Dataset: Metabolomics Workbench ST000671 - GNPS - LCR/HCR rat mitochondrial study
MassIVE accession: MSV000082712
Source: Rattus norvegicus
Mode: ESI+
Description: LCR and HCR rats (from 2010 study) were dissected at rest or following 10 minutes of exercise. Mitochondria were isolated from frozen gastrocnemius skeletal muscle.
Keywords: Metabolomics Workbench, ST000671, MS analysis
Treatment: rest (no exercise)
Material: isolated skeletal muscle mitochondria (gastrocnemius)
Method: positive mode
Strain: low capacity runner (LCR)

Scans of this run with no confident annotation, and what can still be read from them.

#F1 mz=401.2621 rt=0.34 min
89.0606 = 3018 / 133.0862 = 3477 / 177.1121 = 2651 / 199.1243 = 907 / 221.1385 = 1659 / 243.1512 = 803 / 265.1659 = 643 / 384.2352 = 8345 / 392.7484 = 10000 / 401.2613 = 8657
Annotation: Small ions: 133.0862 C6H13O3+, 89.0606 C4H9O2+. No formula scored well. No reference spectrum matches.

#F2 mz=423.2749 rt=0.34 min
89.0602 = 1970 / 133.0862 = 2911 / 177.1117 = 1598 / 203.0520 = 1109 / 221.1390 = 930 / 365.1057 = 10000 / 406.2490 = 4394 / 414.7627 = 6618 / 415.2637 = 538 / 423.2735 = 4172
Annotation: Precursor loses NH3 to 406.2490. Small ions: 133.0862 C6H13O3+, 89.0602 C4H9O2+. No formula scored well. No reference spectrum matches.

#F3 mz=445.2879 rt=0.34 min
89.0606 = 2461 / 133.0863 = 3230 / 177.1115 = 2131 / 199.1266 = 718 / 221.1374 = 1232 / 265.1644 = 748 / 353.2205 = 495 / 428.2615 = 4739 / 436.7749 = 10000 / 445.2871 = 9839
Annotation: Precursor loses NH3 to 428.2615. Small ions: 133.0863 C6H13O3+, 89.0606 C4H9O2+. No formula scored well. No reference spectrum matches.

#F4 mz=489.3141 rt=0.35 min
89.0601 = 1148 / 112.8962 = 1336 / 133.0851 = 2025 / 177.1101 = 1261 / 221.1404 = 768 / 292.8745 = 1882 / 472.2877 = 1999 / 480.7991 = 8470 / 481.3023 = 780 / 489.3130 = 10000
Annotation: Precursor loses NH3 to 472.2877. Small ions: 89.0601 C4H9O2+. No formula scored well. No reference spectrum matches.

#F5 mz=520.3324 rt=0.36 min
89.0607 = 654 C4H9O2+ (piece *CCOCCO) / 133.0855 = 1089 C6H13O3+ (piece *CCOCCOCCO) / 177.1114 = 670 C8H17O4+ (piece *CCOCCOCCOCCO) / 221.1370 = 191 / 353.2110 = 150 / 415.2544 = 256 C18H39O10+ (piece *OCCOCCOCCOCCOCCOCCOCCOCCOCCO) / 422.1914 = 649 / 459.2853 = 163 / 503.3057 = 5845 C22H47O12+ loss of NH3 / 520.3311 = 10000 C22H50NO12+ precursor
Annotation: [M+NH4]+ of C22H46O12, probably undecaethylene glycol, OCCOCCOCCOCCOCCOCCOCCOCCOCCOCCOCCO. Likely class: Organooxygen compounds. Estimated probability 0.84.
Possible structures for C22H46O12 [M+NH4]+ (probability): undecaethylene glycol, OCCOCCOCCOCCOCCOCCOCCOCCOCCOCCOCCO, p=0.84 | not listed, p=0.16

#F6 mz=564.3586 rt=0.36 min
89.0615 = 421 / 133.0859 = 792 C6H13O3+ / 177.1116 = 459 C8H17O4+ / 265.1671 = 168 / 309.1895 = 162 / 466.2176 = 558 / 466.2460 = 161 / 503.3107 = 260 / 547.3303 = 4602 C24H51O13+ loss of NH3 / 564.3584 = 10000 C24H54NO13+ precursor
Annotation: Tentative composition C24H54NO13+. This spectrum alone may not be enough to confirm it. Estimated probability 0.63.
Possible structures for C24H50O13 [M+NH4]+ (probability): dodecaethylene glycol, OCCOCCOCCOCCOCCOCCOCCOCCOCCOCCOCCOCCO, p=0.46 | not listed, p=0.54

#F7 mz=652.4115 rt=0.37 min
89.0603 = 310 C4H9O2+ / 133.0868 = 586 C6H13O3+ / 177.1110 = 418 / 221.1385 = 157 C10H21O5+ / 397.2496 = 152 / 554.2700 = 1112 / 554.7604 = 136 / 591.3582 = 191 C26H55O14+ loss of C2H7NO / 635.3829 = 2781 C28H59O15+ loss of NH3 / 652.4099 = 10000 C28H62NO15+ precursor
Annotation: [M+NH4]+ of C28H58O15; best candidate, uncertain: HO-PEG14-OH, OCCOCCOCCOCCOCCOCCOCCOCCOCCOCCOCCOCCOCCOCCO. Likely class: Organooxygen compounds. Estimated probability 0.61.
Possible structures for C28H58O15 [M+NH4]+ (probability): HO-PEG14-OH, OCCOCCOCCOCCOCCOCCOCCOCCOCCOCCOCCOCCOCCOCCO, p=0.61 | not listed, p=0.39

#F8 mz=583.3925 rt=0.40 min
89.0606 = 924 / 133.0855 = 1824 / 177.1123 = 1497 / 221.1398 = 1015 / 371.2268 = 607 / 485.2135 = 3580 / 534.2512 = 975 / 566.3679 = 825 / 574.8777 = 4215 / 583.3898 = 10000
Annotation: Precursor loses NH3 to 566.3679. Small ions: 89.0606 C4H9O2+. No formula scored well. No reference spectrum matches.

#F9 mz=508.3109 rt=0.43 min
89.0608 = 341 / 121.0647 = 1047 C8H9O+ / 133.0852 = 540 C6H13O3+ / 165.0914 = 567 C10H13O2+ / 177.1117 = 286 C8H17O4+ / 209.1154 = 545 / 410.1891 = 375 / 447.2601 = 148 / 491.2850 = 3875 C24H43O10+ loss of NH3 / 508.3117 = 10000 C24H46NO10+ precursor
Annotation: [M+NH4]+ of C24H42O10; best candidate, uncertain: OCCOCCOCCOCCOCCOCCOCCOCCOCCOc1ccccc1. Likely class: Phenol ethers. Estimated probability 0.68.
Possible structures for C24H42O10 [M+NH4]+ (probability): OCCOCCOCCOCCOCCOCCOCCOCCOCCOc1ccccc1, p=0.68 | not listed, p=0.32

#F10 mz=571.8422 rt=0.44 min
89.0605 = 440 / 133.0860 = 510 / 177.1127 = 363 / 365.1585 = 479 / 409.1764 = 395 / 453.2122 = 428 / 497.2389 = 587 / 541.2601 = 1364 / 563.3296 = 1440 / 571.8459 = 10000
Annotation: Small ions: 133.0860 C6H13O3+, 89.0605 C4H9O2+. No formula scored well. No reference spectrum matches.

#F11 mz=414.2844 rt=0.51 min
87.0450 = 910 C4H7O2+ / 121.0649 = 619 C8H9O+ / 135.0815 = 1010 C9H11O+ / 153.0916 = 645 C9H13O2+ / 165.0914 = 560 C10H13O2+ / 221.1182 = 2461 C13H17O3+ loss of C9H23NO3 / 239.1293 = 1771 / 285.1344 = 7056 C14H21O6+ loss of C8H19N / 397.2635 = 681 / 414.2868 = 10000 C22H40NO6+ precursor
Annotation: C22H40NO6+; most likely C22H36O6 as [M+NH4]+. No structure assigned. Estimated probability 0.85.
Possible structures for C22H36O6 [M+NH4]+ (probability): CC(C)(C)CC(C)(C)c1ccc(OCCOCCOCCOCC(=O)O)cc1 (in silico), p=0.11 | 2-[2-[2-[2-(4-octylphenoxy)ethoxy]ethoxy]ethoxy]acetic acid, CCCCCCCCc1ccc(OCCOCCOCCOCC(=O)O)cc1, p=0.08 | CCCCCC(C)(C)c1ccc(OCCOCCOCCOCC(=O)O)cc1, p=0.05 | not listed, p=0.76

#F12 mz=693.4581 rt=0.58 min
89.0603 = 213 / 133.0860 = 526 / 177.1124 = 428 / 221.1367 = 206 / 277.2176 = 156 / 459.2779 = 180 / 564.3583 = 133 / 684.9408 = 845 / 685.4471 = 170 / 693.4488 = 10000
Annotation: Small ions: 89.0603 C4H9O2+. No formula scored well. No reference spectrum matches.

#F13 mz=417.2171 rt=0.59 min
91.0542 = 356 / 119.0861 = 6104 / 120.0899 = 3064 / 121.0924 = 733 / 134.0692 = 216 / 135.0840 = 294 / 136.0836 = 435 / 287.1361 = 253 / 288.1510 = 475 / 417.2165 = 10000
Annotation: Small ions: 119.0861 C9H11+, 91.0542 C7H7+. No formula scored well. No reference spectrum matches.

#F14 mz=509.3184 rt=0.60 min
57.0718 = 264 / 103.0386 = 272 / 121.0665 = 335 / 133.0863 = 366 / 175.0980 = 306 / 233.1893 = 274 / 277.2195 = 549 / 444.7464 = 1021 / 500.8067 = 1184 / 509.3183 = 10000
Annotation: Small ions: 133.0863 C6H13O3+, 103.0386 C4H7O3+. No formula scored well. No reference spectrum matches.

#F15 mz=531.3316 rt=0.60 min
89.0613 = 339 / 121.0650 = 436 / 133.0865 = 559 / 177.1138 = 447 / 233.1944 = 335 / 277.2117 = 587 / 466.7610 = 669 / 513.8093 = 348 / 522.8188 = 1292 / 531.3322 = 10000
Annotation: Small ions: 133.0865 C6H13O3+, 121.0650 C8H9O+. No formula scored well. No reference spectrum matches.
